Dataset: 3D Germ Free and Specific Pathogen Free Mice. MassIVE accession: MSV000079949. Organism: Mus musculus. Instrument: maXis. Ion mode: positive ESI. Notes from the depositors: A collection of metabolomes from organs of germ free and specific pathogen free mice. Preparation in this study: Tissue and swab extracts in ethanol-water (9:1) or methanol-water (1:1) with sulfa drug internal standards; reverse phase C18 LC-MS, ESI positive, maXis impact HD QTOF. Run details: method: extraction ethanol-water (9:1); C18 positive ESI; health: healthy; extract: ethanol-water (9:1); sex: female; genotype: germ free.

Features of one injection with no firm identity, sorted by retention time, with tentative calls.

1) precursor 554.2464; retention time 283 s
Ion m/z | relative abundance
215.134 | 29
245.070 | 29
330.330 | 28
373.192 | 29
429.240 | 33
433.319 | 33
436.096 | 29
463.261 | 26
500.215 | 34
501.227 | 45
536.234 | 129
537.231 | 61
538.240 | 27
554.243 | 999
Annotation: Neutral losses: H2O to 536.234, 3 H2O to 500.215.

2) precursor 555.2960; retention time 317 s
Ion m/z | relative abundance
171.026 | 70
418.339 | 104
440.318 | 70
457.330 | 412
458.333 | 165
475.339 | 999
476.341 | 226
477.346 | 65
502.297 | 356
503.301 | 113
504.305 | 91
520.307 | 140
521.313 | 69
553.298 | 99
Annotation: Neutral losses: SO3 to 475.339. Peaks explained: 475.339 C27H48NaO5+, 457.330 C27H46NaO4+. Ion C27H48NaO8S+, likely [M+Na]+ of C27H48O8S; structure open.

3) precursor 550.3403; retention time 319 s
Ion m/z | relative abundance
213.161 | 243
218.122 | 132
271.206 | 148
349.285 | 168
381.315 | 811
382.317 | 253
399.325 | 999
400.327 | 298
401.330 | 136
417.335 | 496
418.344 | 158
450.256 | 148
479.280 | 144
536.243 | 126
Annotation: Fragments: 479.280 C27H43O5S+, 271.206 C19H27O+, 218.122 C10H20NO2S+. Ion C27H52NO8S+, likely [M+NH4]+ of C27H48O8S; structure open.

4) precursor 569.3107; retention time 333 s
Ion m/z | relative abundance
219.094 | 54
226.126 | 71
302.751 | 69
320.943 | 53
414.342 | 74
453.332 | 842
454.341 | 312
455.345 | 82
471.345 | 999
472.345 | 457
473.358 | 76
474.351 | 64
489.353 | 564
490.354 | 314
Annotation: Neutral losses: SO3 to 489.353. Fragments: 489.353 C28H50NaO5+, 471.345 C28H48NaO4+. Ion C28H50NaO8S+, likely [M+Na]+ of C28H50O8S; structure open.

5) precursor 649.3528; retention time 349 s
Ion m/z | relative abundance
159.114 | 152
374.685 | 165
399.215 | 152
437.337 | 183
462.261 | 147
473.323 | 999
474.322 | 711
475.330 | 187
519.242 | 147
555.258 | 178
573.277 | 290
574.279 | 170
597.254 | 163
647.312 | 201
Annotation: Neutral losses: C6H8O6 to 473.323.

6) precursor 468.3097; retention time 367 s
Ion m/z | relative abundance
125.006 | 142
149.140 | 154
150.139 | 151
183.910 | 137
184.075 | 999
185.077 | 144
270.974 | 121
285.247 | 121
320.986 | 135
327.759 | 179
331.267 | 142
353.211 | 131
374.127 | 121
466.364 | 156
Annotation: Best ion formula, uncertain: C22H47NO7P+.

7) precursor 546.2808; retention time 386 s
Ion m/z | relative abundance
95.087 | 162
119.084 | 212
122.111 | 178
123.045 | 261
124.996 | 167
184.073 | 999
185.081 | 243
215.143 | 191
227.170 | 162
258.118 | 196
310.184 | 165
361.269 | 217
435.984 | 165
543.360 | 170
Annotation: Best ion formula, uncertain: C26H45NO9P+. A better scan would help confirm this.

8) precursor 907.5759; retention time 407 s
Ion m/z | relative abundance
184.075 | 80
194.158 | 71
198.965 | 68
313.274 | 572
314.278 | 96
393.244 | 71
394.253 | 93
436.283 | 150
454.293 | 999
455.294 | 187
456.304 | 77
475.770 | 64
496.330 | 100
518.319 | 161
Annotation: Main product ions: 394.253 C29H32N+, 313.274 C19H37O3+, 198.965 C3H4O8P+, 184.075 C12H10NO+. Best ion formula, uncertain: C42H89N2O14P2+.

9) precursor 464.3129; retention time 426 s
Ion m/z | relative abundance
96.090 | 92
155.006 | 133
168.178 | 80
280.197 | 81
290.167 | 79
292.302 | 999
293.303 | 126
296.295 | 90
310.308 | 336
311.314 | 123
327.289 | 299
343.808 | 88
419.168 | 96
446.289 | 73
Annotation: Fragment formulas: 327.289 C20H39O3+, 296.295 C19H38NO+. Composition C23H47NO6P+; not identified further.

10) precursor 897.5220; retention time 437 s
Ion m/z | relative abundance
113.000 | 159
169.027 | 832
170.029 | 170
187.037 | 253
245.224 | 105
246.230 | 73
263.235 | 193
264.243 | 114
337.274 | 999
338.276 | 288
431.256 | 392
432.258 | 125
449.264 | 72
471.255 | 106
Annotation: Best ion formula, uncertain: C44H83O14P2+. Another ion of the same compound would help confirm this.

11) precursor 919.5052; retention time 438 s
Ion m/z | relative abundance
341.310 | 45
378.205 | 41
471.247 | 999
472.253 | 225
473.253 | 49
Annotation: Best ion formula, uncertain: C44H82NaO14P2+. Another ion of the same compound would help confirm this.

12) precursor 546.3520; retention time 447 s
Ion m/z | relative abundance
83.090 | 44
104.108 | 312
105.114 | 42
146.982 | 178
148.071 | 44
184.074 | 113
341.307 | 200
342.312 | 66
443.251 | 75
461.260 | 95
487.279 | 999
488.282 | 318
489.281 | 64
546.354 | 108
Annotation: Neutral losses: C3H9N to 487.279. Fragments: 487.279 C23H45NaO7P+, 341.307 C21H41O3+, 104.108 C5H14NO+. Tentatively the lipid LPC 18:0 (C26H54NO7P, [M+Na]+).

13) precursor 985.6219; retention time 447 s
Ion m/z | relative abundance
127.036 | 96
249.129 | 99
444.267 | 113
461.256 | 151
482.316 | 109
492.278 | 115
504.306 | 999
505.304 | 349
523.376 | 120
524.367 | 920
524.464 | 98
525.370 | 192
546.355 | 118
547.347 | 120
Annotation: Best ion formula, uncertain: C46H96N2NaO14P2+. A better scan would help confirm this.

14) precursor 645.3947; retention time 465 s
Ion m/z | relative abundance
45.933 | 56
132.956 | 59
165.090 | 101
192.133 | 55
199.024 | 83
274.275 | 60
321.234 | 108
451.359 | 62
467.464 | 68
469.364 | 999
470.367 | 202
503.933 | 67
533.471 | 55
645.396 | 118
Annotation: Neutral losses: C6H8O6 to 469.364. Best ion formula, uncertain: C35H58NaO9+. A better scan would help confirm this.

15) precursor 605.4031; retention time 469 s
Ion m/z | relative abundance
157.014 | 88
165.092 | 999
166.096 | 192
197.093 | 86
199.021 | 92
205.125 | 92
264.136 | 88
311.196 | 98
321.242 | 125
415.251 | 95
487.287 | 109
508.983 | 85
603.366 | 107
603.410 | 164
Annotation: Best ion formula, uncertain: C35H57O8+. A better scan would help confirm this.

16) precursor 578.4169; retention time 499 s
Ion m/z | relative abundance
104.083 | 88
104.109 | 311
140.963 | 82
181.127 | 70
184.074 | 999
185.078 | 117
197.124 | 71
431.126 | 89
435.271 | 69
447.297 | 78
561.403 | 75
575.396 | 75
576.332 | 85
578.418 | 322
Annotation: Probably LPC 22:1, C30H60NO7P, as [M+H]+.

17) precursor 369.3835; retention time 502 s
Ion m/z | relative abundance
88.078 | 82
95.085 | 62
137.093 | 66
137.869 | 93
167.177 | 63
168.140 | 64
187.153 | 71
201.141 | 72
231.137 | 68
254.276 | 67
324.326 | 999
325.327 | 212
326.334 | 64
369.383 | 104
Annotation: Neutral losses: C2H7N to 324.326. Fragment formulas: 324.326 C21H42NO+, 95.085 C7H11+. Ion C23H49N2O+, likely [M+H]+ of C23H48N2O; structure open.
Candidates for C23H48N2O [M+H]+, with the chance of each: Stearamidopropyl dimethylamine, CCCCCCCCCCCCCCCCCC(=O)NCCCN(C)C: 0.46; N-[3-(dimethylamino)propyl]-16-methylheptadecanamide, CC(C)CCCCCCCCCCCCCCC(=O)NCCCN(C)C: 0.14; N-[1-(dimethylamino)propan-2-yl]octadecanamide, CCCCCCCCCCCCCCCCCC(=O)NC(C)CN(C)C: 0.06; none of these: 0.34

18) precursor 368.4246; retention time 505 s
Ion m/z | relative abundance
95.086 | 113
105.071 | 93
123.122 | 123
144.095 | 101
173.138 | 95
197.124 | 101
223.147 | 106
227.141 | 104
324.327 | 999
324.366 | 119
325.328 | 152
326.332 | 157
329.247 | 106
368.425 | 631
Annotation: Best ion formula, uncertain: C25H54N+. Some main peaks are unassigned, so the spectrum may be mixed.

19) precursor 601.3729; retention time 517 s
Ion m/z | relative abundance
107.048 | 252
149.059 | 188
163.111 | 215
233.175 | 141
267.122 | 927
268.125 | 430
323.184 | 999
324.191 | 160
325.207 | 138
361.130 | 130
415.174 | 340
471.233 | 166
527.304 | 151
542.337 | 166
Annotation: Ion C35H53O8+, likely [M+H]+ of C35H52O8; structure open. A better scan would help confirm this.

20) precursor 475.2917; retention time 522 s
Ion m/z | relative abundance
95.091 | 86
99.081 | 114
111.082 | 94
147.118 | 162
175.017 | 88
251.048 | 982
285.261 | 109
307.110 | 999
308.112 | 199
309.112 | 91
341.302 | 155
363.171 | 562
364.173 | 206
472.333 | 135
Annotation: By mass alone: 147.118 C11H15+.

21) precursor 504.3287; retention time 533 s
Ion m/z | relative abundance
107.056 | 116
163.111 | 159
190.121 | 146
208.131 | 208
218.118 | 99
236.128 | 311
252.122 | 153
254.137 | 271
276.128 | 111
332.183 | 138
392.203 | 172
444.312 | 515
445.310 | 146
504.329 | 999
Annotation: Fragments: 444.312 C27H42NO4+, 254.137 C11H21NNaO4+, 236.128 C13H18NO3+. Best ion formula, uncertain: C27H47NNaO6+.

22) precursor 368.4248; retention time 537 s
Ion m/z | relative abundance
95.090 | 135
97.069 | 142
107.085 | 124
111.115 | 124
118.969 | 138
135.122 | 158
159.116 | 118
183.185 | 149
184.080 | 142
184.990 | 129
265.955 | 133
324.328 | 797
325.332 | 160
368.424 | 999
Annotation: Best ion formula, uncertain: C25H54N+. A better scan would help confirm this. Some main peaks are unassigned, so the spectrum may be mixed.

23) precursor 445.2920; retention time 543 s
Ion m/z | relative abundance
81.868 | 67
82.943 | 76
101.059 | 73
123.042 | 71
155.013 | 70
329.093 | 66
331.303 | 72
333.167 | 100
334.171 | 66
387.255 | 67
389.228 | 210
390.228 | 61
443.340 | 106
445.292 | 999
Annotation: Best ion formula, uncertain: C25H42NaO5+. Another ion of the same compound would help confirm this.

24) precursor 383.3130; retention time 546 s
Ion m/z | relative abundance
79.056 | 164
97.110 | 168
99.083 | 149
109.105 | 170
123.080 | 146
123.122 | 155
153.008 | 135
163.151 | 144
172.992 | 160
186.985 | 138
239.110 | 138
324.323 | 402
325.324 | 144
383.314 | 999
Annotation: Unknown.

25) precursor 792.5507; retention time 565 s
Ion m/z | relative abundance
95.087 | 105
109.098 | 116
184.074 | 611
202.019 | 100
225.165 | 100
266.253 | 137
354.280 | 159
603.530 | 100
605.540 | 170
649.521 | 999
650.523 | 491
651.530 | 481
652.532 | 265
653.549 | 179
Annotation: Neutral losses: C2H8NO4P to 651.530. Best ion formula, uncertain: C45H79NO8P+.

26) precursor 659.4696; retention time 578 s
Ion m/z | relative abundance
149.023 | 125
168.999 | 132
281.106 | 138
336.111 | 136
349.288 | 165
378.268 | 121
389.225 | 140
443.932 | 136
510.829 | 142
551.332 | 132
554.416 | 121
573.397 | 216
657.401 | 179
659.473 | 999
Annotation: Best ion formula, uncertain: C34H68NaO10+. Another ion of the same compound would help confirm this. Some main peaks are unassigned, so the spectrum may be mixed.

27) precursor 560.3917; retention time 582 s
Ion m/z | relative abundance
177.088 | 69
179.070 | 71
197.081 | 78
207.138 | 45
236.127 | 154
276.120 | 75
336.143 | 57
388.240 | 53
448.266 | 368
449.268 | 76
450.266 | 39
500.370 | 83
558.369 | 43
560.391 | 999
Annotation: Neutral losses: C2H4O2 to 500.370. Best ion formula, uncertain: C31H55NNaO6+. A better scan would help confirm this.

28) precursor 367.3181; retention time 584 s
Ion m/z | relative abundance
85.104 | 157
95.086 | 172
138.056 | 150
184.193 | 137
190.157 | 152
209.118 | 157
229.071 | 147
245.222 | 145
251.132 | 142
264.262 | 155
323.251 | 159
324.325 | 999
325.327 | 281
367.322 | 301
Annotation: By mass alone: 138.056 C7H8NO2+, 95.086 C7H11+.

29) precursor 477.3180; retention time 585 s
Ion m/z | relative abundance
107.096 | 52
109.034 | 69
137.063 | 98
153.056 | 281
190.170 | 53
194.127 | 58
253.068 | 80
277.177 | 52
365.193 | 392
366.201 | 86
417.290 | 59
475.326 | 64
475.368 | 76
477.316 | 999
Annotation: Unassigned.
